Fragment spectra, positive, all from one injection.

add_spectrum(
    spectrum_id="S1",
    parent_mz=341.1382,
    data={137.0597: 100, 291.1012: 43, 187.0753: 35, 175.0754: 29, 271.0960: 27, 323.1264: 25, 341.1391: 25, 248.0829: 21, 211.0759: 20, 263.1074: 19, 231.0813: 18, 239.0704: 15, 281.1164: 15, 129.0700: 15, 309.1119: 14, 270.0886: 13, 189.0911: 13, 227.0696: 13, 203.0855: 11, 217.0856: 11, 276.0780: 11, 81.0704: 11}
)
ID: Mass differences fit CH4O to 309.1119. Assigned ions: 291.1012 C19H15O3+, 137.0597 C8H9O2+. [M+H-H2O]+ of C20H22O6; a weak lead is pinoresinol, COc1cc(C2OCC3C(c4ccc(O)c(OC)c4)OCC23)ccc1O or something close to it. CE 27.5.
Chance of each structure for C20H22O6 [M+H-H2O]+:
  pinoresinol, COc1cc(C2OCC3C(c4ccc(O)c(OC)c4)OCC23)ccc1O, p=0.32
  COc1ccc(C2OCC3C(c4ccc(OC)c(O)c4)OCC23)cc1O, p=0.10
  COc1ccc(C2OCC3C(c4ccc(O)c(OC)c4)OCC23)cc1O, p=0.06
  COc1cc(C2c3cc(O)c(OC)cc3CC3C(O)OCC23)ccc1O, p=0.06
  other, p=0.46

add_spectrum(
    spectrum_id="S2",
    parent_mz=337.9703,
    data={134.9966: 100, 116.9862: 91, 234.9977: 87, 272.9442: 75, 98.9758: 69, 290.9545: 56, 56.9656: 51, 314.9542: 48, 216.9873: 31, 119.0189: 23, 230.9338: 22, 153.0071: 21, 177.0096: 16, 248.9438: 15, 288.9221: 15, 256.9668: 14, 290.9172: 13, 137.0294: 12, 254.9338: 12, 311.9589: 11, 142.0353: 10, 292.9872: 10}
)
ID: Likely inorganic or metal-containing ion. CE 27.5.

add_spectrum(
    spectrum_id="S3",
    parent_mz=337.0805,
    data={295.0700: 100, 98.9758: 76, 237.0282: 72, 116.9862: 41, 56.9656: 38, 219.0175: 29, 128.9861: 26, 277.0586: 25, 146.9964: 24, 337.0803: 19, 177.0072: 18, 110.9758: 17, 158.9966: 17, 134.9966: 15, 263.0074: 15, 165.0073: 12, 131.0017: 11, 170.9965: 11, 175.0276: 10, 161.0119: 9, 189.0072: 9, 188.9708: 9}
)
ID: Reads as calcium adduct ion (CaC11H21O9+). CE 27.5.

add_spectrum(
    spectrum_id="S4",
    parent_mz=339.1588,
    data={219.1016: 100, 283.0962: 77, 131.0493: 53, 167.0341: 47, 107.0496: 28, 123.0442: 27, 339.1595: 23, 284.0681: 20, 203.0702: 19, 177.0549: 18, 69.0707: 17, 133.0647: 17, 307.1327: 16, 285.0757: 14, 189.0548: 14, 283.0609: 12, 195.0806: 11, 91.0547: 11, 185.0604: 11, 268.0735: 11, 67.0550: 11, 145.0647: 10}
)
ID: Mass differences fit CH4O to 307.1327, C4H8 to 283.0962. Best ion formula, uncertain: C21H23O4+. CE 27.5.

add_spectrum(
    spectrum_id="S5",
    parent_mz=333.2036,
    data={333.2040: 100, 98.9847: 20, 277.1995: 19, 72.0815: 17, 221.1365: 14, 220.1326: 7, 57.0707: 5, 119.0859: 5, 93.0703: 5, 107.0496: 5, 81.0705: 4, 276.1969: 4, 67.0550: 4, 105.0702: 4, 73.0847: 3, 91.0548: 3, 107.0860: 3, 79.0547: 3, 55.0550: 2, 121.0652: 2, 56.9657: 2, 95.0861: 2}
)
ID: Best ion formula, uncertain: C18H30NaO4+. The call may need more than this one scan. CE 27.5.

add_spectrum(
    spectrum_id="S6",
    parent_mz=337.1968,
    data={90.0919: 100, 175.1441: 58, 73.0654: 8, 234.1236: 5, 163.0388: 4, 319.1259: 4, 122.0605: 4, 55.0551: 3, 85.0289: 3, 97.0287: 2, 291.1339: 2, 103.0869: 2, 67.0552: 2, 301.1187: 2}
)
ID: Mass differences fit C6H10O5 to 175.1441. By mass alone: 90.0919 C4H12NO+, 73.0654 C4H9O+. Ranked ion formulas (unconfirmed): C14H29N2O7+ (74% of fragment height). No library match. CE 27.5.

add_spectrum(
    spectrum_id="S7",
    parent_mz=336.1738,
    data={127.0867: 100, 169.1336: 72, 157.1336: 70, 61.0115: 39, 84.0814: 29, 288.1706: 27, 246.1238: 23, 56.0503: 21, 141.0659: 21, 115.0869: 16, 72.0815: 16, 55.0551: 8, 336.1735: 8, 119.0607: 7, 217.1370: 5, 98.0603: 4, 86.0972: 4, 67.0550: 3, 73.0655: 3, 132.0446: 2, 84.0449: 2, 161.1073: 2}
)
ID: Mass differences fit CH4S to 288.1706. Ranked ion formulas (unconfirmed): C17H26N3O2S+ (73% of fragment height). Top candidate: [M+H]+ of C17H25N3O2S. If C17H26N3O2S+: main product ions: 169.1336 C9H17N2O+, 157.1336 C8H17N2O+, 127.0867 C6H11N2O+. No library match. CE 27.5.

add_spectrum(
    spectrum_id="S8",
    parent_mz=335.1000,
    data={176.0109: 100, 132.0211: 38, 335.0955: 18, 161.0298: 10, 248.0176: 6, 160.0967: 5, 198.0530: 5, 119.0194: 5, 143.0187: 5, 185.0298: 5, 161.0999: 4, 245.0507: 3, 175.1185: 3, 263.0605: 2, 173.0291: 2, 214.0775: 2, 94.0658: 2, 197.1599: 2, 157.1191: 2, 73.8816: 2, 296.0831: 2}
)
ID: Mass differences fit C8H13NO5 to 132.0211. By mass alone: 160.0967 C7H14NO3+. Ranked ion formulas (unconfirmed): C12H20N2O7P+ (49% of fragment height). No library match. CE 27.5.

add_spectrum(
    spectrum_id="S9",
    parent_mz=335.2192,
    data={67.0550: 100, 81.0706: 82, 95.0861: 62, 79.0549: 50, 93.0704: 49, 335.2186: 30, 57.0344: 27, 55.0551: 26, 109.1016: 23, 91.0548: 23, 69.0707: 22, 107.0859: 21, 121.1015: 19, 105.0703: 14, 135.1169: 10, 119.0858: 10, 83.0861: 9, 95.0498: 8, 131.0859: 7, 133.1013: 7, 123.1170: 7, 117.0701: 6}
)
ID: C18H32NaO4+; most likely C18H32O4 as [M+Na]+. No structure assigned. CE 27.5.

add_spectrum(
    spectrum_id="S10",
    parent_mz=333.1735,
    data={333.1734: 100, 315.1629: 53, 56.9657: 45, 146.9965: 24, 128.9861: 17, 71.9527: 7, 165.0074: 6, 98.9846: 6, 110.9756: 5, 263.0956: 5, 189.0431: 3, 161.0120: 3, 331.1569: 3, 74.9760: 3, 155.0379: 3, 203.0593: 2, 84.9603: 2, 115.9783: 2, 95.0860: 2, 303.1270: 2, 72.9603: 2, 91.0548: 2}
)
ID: Reads as calcium adduct ion (CaC18H29O3+). CE 27.5.

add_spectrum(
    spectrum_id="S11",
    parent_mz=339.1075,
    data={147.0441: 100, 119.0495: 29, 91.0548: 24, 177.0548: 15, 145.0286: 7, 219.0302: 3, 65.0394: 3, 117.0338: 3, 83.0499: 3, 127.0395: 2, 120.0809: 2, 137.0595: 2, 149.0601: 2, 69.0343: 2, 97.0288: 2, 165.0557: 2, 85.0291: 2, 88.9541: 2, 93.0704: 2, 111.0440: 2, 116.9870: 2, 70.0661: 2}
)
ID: Mass differences fit C6H10O5 to 177.0548. Peaks explained: 147.0441 C9H7O2+, 119.0495 C8H7O+, 91.0548 C7H7+. [M+H]+ of C16H18O8; a weak lead is 4-P-Coumaroylquinic acid, O=C(C=Cc1ccc(O)cc1)OC1C(O)CC(O)(C(=O)O)CC1O or something close to it. CE 27.5.
Chance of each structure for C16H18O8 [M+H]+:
  O=C(C=Cc1ccc(O)cc1)OC1CC(O)(C(=O)O)CC(O)C1O, p=0.22
  4-P-Coumaroylquinic acid, O=C(C=Cc1ccc(O)cc1)OC1C(O)CC(O)(C(=O)O)CC1O, p=0.09
  O=C(C=Cc1ccc(O)cc1)OC1(C(=O)O)CC(O)C(O)C(O)C1, p=0.04
  O=C(C=Cc1ccc(O)cc1)OC(=O)C1(O)CC(O)C(O)C(O)C1, p=0.04
  other, p=0.61

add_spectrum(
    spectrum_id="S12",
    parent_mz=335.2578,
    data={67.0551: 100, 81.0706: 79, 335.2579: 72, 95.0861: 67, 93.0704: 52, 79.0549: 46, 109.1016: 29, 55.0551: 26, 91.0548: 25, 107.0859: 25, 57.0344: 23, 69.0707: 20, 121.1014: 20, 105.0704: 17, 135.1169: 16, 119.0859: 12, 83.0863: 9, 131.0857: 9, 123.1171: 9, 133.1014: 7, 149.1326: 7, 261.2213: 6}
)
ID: Peaks explained: 95.0861 C7H11+, 93.0704 C7H9+, 81.0706 C6H9+, 67.0551 C5H7+. Tentatively the lipid MG 18:3 (C21H36O4, [M+H-H2O]+). CE 27.5.

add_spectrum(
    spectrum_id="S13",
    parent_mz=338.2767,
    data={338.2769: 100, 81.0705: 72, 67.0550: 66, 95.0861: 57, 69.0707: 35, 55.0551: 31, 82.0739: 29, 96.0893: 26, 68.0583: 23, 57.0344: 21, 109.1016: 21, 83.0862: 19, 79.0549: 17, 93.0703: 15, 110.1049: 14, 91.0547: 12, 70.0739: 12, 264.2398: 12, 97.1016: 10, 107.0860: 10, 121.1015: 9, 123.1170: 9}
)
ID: By mass alone: 123.1170 C9H15+, 121.1015 C9H13+, 109.1016 C8H13+, 107.0860 C8H11+, 97.1016 C7H13+, 95.0861 C7H11+, 93.0703 C7H9+, 91.0547 C7H7+. Often a marker: 91.0547 (benzyl or tropylium); isomers are possible. No formula scored well. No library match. CE 27.5.

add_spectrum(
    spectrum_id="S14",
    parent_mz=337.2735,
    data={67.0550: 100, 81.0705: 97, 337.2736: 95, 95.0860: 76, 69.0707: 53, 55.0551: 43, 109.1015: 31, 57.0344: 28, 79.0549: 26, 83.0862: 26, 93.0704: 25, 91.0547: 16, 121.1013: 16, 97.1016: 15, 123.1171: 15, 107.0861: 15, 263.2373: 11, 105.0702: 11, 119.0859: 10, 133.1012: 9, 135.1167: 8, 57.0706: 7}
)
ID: Main product ions: 81.0705 C6H9+, 67.0550 C5H7+. Likely the lipid MG 18:2 (C21H38O4, [M+H-H2O]+). CE 27.5.

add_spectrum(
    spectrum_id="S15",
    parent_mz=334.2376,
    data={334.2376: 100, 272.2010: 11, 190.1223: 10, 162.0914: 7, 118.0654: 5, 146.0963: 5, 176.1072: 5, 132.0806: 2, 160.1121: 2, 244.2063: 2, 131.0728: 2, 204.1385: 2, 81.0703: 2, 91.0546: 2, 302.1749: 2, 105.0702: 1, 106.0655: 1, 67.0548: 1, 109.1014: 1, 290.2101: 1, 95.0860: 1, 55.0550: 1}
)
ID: Assigned ions: 272.2010 C18H26NO+, 190.1223 C12H16NO+. C20H32NO3+; most likely C20H31NO3 as [M+H]+. No structure assigned. CE 27.5.

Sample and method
Organism listed for the study: Artocarpus heterophyllus
MS platform: Q Exactive
Dataset: Reference metabolome of Artocarpus heterophyllus, several tissues, redundant spectra removed
